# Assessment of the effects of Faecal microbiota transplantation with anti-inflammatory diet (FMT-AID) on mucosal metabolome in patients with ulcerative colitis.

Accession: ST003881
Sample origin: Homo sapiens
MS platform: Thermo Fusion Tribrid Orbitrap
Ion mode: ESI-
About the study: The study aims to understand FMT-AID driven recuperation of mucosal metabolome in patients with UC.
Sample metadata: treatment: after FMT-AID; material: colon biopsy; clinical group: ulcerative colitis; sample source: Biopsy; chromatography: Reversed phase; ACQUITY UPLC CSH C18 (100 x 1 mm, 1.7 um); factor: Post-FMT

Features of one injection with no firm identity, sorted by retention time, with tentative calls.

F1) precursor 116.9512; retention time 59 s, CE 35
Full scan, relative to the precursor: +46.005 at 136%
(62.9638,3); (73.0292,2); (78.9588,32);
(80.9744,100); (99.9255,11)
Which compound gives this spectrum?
Reads as inorganic or metal-containing ion. (p = 0.80)

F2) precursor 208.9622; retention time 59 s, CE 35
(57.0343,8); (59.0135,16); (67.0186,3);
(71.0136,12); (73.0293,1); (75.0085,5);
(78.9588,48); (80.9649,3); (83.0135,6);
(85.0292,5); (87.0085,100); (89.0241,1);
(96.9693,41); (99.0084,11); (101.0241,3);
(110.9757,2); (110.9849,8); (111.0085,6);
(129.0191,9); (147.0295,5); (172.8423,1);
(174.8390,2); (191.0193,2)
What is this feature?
No confident formula. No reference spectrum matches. The spectrum may be mixed.

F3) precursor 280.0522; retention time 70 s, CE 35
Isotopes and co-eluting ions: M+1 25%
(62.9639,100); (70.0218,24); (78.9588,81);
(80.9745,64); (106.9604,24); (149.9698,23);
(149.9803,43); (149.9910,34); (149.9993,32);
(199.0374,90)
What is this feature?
Reads as inorganic or metal-containing ion. (p = 0.65)

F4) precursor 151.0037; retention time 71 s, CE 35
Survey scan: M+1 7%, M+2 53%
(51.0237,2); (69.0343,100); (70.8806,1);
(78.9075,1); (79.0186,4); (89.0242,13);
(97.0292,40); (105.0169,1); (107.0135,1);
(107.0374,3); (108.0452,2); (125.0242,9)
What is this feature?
Ion formula C7H3O4-; adduct and structure open. Some main peaks are unassigned, so the spectrum may be mixed.

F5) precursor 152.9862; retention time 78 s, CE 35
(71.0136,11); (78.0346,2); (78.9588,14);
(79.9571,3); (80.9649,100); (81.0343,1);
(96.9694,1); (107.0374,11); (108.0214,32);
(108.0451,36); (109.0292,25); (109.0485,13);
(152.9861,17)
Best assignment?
No confident formula. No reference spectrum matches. The spectrum may be mixed.

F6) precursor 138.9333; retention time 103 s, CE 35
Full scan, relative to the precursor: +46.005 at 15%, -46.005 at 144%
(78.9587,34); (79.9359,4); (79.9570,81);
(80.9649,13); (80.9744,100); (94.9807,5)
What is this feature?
Reads as inorganic or metal-containing ion. (p = 0.65)

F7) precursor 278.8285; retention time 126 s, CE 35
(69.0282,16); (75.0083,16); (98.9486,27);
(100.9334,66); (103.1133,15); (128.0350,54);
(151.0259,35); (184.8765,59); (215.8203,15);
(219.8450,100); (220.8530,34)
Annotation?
Reads as inorganic or metal-containing ion. (p = 0.65)

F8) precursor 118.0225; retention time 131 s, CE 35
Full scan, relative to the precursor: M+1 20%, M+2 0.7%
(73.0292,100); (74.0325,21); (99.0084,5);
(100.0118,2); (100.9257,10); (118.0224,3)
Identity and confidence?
No confident formula. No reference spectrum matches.

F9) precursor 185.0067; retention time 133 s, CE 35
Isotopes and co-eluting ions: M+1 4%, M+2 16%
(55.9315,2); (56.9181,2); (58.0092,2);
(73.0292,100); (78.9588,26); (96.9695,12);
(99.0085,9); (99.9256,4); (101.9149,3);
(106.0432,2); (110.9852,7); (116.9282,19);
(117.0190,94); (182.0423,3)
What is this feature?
[M-H+HCOONa]- of C4H6O4; best candidate, uncertain: Succinic acid, O=C(O)CCC(=O)O. Another ion of the same compound would help confirm this. (p = 0.67).
Peak formulas, by exact mass: 73.0292 = C3H5O2-; 99.0085 = C4H3O3- (CH3NaO3 lost); 117.0190 = C4H5O4- (CHNaO2 lost)

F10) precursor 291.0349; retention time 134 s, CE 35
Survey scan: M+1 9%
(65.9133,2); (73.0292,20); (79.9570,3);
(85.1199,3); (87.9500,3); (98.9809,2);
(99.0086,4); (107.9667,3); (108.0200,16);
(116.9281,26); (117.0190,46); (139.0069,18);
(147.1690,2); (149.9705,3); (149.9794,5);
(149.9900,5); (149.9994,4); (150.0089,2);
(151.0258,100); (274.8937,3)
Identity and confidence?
No confident formula. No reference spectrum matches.

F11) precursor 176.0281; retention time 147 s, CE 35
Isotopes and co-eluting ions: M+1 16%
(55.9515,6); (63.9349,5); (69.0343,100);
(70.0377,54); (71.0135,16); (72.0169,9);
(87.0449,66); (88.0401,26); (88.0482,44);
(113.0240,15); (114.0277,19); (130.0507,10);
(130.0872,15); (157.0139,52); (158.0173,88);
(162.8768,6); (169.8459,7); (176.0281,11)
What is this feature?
Ion formula C6H7O6-; adduct and structure open. The selected precursor is its M+1 isotope peak.

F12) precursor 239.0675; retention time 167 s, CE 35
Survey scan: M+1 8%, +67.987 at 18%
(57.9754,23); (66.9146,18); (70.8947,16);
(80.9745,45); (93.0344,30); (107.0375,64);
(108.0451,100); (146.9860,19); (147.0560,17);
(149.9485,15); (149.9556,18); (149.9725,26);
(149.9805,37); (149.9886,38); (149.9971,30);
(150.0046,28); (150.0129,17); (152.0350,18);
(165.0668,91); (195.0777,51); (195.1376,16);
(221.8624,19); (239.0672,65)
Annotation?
Tentative composition C10H11N2O5-. (p = 0.80).
Peak formulas, by exact mass: 93.0344 = C6H5O-; 107.0375 = C6H5NO-•; 108.0451 = C6H6NO-; 147.0560 = C8H7N2O- (C2H4O4 lost); 152.0350 = C7H6NO3- (C3H5NO2 lost); 165.0668 = C8H9N2O2- (C2H2O3 lost); 195.0777 = C9H11N2O3- (CO2 lost); 239.0672 = C10H11N2O5- precursor

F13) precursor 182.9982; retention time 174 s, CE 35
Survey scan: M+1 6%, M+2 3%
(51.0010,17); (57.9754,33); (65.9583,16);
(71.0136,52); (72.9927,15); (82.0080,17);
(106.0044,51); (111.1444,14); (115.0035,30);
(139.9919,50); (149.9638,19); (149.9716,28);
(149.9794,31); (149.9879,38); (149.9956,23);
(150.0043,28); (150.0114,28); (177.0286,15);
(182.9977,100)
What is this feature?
Likely formula C5H4N4O2S ([M-H]-, ion C5H3N4O2S-). Some main peaks are unassigned, so the spectrum may be mixed.

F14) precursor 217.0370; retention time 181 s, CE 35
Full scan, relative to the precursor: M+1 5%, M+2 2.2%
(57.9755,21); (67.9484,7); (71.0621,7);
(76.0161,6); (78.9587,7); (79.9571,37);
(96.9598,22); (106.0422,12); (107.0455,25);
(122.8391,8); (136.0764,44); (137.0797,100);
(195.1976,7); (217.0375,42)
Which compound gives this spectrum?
Ion formula C8H10NO4S-; adduct and structure open. Class: Organic sulfuric acids and derivatives. The selected precursor is its M+1 isotope peak. (p = 0.98)

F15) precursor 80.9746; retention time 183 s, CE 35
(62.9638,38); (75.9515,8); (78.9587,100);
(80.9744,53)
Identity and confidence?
Tentative composition H2O3P-. May be an in-source fragment.

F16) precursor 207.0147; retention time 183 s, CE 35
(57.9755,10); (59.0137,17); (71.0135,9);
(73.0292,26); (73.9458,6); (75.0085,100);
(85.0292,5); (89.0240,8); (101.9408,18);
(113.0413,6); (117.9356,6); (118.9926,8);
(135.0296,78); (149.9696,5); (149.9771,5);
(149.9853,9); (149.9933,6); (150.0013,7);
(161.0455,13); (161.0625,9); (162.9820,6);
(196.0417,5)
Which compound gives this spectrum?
Likely formula C6H8O8 ([M-H]-, ion C6H7O8-). The call may need more than this one scan. (p = 0.70) The spectrum may be mixed.
Chance of each structure for C6H8O8 [M-H]-: 3,4-dihydroxy-2-oxalooxybutanoic acid, O=C(O)C(=O)OC(C(=O)O)C(O)CO, p=26%; 2,3-dihydroxy-4-oxalooxybutanoic acid, O=C(O)C(=O)OCC(O)C(O)C(=O)O (in silico), p=5%; other, p=69%
Peak formulas, by exact mass: 59.0137 = C2H3O2-; 71.0135 = C3H3O2-; 73.0292 = C3H5O2-; 75.0085 = C2H3O3-; 85.0292 = C4H5O2-; 89.0240 = C3H5O3-; 135.0296 = C4H7O5- (C2O3 lost)

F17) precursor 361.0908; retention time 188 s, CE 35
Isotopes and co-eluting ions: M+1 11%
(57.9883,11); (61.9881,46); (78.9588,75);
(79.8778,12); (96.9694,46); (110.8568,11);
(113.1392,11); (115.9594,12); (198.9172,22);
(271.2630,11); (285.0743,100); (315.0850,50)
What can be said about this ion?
Tentative composition C11H22O11P-. (p = 0.68).
Peak formulas, by exact mass: 78.9588 = O3P-; 96.9694 = H2O4P-; 285.0743 = C9H18O8P- (C2H4O3 lost); 315.0850 = C10H20O9P- (CH2O2 lost)

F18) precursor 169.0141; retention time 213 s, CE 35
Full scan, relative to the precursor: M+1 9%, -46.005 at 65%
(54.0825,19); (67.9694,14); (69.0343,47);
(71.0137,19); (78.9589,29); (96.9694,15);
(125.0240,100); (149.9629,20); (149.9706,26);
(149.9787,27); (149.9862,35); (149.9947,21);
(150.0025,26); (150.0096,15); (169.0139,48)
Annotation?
Ion formula C7H5O5-; adduct and structure open.

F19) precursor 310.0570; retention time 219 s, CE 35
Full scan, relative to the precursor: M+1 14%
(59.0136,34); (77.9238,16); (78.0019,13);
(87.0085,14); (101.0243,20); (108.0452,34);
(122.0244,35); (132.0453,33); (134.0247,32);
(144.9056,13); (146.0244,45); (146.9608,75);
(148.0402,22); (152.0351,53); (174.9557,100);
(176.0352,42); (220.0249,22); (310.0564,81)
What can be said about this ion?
Neutral losses: C6H8O6 to 134.0247. No confident formula. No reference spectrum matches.
